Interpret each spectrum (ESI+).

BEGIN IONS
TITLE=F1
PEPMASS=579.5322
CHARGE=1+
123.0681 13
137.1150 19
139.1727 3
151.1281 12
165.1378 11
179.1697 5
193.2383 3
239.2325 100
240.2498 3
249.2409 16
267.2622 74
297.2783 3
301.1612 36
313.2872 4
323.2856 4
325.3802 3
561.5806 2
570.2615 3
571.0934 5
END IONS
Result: The ion is C37H71O4+. A better scan would help confirm this. tR 1455 s.

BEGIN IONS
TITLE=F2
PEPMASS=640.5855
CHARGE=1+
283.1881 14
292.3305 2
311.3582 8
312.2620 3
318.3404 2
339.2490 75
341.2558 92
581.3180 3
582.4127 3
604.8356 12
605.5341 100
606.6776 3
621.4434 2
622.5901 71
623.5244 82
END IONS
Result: Tentative composition C39H78NO5+. tR 1456 s.

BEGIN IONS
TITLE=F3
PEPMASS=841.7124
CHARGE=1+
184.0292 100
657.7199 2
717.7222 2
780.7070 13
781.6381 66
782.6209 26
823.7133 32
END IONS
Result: Tentative composition C49H98N2O6P+. A better scan would help confirm this. tR 1458 s.

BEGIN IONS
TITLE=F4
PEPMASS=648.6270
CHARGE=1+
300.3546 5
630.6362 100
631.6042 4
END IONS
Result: The ion is C42H82NO3+. A better scan would help confirm this. Some main peaks are unassigned, so the spectrum may be mixed. tR 1469 s.

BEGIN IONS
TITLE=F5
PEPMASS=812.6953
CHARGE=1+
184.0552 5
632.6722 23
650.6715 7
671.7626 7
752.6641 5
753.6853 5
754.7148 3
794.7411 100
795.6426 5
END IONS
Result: Tentative composition C48H94NO8+. A better scan would help confirm this. Some main peaks are unassigned, so the spectrum may be mixed. tR 1472 s.

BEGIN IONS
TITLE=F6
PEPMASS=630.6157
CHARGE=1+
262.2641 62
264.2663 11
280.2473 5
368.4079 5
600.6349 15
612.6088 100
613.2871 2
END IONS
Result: Likely formula C42H81NO3 ([M+H-H2O]+, ion C42H80NO2+). A better scan would help confirm this. Estimated probability 0.75. tR 1473 s.
Peak assignments: 612.6088 C42H78NO+ loss of H2O

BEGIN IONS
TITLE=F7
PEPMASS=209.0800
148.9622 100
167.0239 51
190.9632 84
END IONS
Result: Tentative composition C11H13O4+. A better scan would help confirm this. Some main peaks are unassigned, so the spectrum may be mixed. tR 1479 s.

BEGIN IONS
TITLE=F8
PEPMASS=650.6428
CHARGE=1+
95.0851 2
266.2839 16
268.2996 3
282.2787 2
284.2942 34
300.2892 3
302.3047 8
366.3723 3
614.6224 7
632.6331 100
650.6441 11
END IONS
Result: Tentatively the lipid Cer 42:1;O2 (C42H83NO3, [M+H]+). Estimated probability 0.67. tR 1482 s.
Peak assignments: 266.2839 C18H36N+ | 284.2942 C18H38NO+ | 302.3047 C18H40NO2+ | 614.6224 C42H80NO+ loss of 2 H2O | 632.6331 C42H82NO2+ loss of H2O | 650.6441 C42H84NO3+ (precursor)

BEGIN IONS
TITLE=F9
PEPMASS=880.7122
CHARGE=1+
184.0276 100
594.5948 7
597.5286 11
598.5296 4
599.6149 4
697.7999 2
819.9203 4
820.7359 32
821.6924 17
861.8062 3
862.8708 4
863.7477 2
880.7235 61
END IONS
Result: Tentative composition C52H99NO7P+. A better scan would help confirm this. Estimated probability 0.81. tR 1485 s.
Peak assignments: 184.0276 C8H9O3P+• | 594.5948 C42H76N+ | 880.7235 C52H99NO7P+ (precursor)

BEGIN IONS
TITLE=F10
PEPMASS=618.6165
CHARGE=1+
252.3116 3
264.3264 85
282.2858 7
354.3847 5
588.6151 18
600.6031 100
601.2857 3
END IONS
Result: Tentative composition C41H80NO2+. A better scan would help confirm this. tR 1490 s.

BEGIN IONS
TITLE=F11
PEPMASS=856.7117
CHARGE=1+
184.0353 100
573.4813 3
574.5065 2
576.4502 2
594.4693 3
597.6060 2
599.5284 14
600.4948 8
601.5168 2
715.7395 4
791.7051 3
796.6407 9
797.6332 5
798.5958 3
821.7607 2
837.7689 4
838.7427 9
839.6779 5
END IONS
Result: Tentative composition C50H99NO7P+. A better scan would help confirm this. tR 1497 s.

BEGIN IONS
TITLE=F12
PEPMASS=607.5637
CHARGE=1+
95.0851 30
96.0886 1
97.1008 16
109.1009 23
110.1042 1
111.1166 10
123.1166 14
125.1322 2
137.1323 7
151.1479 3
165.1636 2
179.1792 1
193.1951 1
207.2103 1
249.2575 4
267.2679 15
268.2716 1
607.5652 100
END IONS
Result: The ion is C39H75O4+. Likely class: Glycerolipids. Estimated probability 1.00. tR 1498 s.
Peak assignments: 95.0851 C7H11+ | 97.1008 C7H13+ | 109.1009 C8H13+ | 111.1166 C8H15+ | 123.1166 C9H15+ | 125.1322 C9H17+ | 137.1323 C10H17+ | 151.1479 C11H19+ | 165.1636 C12H21+ | 249.2575 C18H33+ | 267.2679 C18H35O+ | 607.5652 C39H75O4+ (precursor)

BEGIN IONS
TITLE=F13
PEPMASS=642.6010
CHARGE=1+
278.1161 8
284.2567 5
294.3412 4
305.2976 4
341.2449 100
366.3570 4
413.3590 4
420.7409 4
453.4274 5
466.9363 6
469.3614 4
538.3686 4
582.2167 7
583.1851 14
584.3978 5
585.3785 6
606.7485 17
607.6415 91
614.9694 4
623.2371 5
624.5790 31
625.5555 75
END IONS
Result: Tentative composition C39H80NO5+. tR 1500 s.

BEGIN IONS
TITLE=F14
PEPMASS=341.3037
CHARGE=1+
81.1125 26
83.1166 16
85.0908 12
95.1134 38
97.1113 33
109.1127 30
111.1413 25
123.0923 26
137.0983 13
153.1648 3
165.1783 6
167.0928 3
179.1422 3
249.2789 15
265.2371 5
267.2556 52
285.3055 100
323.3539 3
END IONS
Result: Tentative composition C21H41O3+. A better scan would help confirm this. Some main peaks are unassigned, so the spectrum may be mixed. tR 1501 s.

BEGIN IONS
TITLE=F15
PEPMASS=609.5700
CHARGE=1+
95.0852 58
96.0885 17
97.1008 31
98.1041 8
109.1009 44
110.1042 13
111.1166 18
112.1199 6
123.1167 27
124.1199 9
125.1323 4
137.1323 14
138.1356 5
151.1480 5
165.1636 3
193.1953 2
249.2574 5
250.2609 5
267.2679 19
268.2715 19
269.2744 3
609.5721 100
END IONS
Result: Tentative composition C39H75O4+. tR 1502 s.

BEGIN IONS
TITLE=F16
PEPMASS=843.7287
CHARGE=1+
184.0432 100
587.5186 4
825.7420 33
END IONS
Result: Tentative composition C49H100N2O6P+. A better scan would help confirm this. Estimated probability 0.82. tR 1502 s.

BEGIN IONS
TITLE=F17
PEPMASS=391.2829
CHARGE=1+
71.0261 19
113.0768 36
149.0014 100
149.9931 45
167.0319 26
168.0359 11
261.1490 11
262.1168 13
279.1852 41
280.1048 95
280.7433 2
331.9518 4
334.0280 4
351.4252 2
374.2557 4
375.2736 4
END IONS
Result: The ion is C24H39O4+. A better scan would help confirm this. Some main peaks are unassigned, so the spectrum may be mixed. tR 1505 s.

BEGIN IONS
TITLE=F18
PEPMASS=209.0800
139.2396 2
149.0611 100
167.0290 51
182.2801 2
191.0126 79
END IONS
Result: Tentative composition C11H13O4+. Some main peaks are unassigned, so the spectrum may be mixed. tR 1508 s.

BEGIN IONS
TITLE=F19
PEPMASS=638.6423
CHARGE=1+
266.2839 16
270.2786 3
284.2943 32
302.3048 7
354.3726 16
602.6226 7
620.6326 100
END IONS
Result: Likely the lipid Cer 41:0;O2 (C41H83NO3, [M+H]+). Estimated probability 0.82. tR 1511 s.
Peak assignments: 266.2839 C18H36N+ | 284.2943 C18H38NO+ | 302.3048 C18H40NO2+ | 354.3726 C23H48NO+ | 602.6226 C41H80NO+ loss of 2 H2O | 620.6326 C41H82NO2+ loss of H2O

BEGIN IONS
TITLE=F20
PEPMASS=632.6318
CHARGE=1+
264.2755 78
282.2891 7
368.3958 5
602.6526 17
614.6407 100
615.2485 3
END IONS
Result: Reads as inorganic or metal-containing ion. A better scan would help confirm this. Estimated probability 0.78. tR 1518 s.

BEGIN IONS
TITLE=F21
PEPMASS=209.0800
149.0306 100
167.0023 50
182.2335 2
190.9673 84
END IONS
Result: Tentative composition C11H13O4+. Some main peaks are unassigned, so the spectrum may be mixed. tR 1519 s.

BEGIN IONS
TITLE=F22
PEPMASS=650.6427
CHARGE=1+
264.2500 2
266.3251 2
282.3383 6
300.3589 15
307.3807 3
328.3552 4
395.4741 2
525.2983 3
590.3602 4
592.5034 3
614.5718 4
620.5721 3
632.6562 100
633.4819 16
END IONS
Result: Tentative composition C42H84NO3+. Some main peaks are unassigned, so the spectrum may be mixed. tR 1525 s.

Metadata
MS platform: LTQ Velos ETD
Study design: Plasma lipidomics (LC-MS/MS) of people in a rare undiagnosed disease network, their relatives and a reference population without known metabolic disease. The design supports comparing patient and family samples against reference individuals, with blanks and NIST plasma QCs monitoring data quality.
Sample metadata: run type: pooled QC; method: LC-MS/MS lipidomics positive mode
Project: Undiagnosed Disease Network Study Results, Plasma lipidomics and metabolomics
